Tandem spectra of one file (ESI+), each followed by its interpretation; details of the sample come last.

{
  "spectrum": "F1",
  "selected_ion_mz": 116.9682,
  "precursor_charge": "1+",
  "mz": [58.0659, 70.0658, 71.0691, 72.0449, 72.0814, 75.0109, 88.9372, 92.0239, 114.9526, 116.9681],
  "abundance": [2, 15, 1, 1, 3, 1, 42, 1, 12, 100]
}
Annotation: Likely inorganic or metal-containing ion. Observed at 4.2 min.

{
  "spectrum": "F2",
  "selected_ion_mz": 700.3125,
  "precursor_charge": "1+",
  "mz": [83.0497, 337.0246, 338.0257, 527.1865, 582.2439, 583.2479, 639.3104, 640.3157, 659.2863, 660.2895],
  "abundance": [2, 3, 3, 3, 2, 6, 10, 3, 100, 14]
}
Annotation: No confident match or formula. Observed at 4.2 min.

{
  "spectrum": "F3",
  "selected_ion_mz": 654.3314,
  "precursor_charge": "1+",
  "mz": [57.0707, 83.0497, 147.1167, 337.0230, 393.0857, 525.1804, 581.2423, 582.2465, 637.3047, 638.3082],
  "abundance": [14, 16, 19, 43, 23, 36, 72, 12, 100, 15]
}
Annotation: Best ion formula, uncertain: C33H54NO8P2+. Observed at 4.2 min.

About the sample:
Mass spectrometer: Q-Exactive MS
Study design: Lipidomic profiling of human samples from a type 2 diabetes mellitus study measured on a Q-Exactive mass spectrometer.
Run type: pooled QC
Study: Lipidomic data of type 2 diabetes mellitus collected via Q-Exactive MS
